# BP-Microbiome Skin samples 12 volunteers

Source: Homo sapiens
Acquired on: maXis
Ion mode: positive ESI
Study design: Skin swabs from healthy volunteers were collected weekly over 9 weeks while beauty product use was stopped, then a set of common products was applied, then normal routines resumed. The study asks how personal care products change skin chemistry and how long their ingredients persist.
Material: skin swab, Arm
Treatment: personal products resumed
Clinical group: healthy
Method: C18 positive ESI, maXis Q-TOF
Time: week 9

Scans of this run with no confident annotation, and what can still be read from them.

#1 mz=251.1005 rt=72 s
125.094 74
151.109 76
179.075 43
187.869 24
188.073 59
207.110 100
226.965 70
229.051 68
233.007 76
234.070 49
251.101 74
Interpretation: Composition C10H16N2NaO4+; not identified further. Another ion of the same compound would help confirm this.

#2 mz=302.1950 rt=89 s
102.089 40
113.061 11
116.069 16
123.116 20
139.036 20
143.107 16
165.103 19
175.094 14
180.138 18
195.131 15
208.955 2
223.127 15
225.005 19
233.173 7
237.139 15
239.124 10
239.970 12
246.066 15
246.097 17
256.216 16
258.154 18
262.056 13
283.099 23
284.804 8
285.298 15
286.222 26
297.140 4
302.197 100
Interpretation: By mass alone: 116.069 C5H10NO2+, 113.061 C6H9O2+. No formula scored well. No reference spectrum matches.

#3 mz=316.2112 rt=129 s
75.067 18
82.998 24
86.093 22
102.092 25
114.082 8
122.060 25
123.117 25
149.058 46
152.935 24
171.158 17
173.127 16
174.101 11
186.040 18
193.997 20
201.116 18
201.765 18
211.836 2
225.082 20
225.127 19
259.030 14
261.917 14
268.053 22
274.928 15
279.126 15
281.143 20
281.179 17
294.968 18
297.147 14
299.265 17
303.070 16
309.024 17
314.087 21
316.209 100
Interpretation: By mass alone: 123.117 C9H15+, 102.092 C5H12NO+. No formula scored well. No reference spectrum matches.

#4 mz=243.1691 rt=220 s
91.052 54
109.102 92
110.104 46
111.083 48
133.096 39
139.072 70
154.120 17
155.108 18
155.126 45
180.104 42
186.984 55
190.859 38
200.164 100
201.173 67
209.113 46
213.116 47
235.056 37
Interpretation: Losses from the precursor: HNCO to 200.164. By mass alone: 133.096 C5H13N2O2+, 109.102 C8H13+. No formula scored well. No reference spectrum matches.

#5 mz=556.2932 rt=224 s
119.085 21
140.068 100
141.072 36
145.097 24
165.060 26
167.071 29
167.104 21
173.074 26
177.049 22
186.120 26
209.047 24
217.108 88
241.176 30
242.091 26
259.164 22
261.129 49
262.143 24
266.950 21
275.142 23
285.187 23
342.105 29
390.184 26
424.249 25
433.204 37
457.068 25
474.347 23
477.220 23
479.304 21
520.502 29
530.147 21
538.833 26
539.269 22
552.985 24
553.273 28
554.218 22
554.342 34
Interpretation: Losses from the precursor: NH3 to 539.269, C5H8O4 to 424.249. No formula scored well. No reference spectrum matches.

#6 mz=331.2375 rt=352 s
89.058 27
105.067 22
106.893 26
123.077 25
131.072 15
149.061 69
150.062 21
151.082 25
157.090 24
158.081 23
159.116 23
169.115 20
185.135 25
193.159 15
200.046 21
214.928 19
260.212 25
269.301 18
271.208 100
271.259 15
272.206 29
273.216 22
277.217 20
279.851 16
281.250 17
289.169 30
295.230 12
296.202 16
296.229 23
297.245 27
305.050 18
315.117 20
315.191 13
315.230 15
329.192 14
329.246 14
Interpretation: Losses from the precursor: H2O + NH3 to 296.202. By mass alone: 89.058 C4H9O2+. Commonly read as 89.058 (polyethylene glycol unit), though other structures fit. No formula scored well. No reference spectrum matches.

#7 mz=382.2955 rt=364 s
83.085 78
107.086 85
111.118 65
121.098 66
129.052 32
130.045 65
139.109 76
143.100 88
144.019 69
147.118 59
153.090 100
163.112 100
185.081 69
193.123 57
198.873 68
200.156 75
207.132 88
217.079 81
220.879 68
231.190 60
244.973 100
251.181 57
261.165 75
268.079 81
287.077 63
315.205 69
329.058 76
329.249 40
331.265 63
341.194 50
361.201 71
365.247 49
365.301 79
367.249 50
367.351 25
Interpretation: By mass alone: 107.086 C8H11+, 83.085 C6H11+. Tentative formulas, best first: C22H40NO4+, score 0.17. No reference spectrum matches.

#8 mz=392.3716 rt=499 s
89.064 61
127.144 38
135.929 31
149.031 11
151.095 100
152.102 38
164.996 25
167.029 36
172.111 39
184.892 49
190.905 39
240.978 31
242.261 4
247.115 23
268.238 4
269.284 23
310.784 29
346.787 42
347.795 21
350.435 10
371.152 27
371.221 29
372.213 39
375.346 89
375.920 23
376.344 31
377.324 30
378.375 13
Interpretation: Composition C22H50NO4+; not identified further. A better scan would help confirm this. Some main peaks are unassigned, so the spectrum may be mixed.
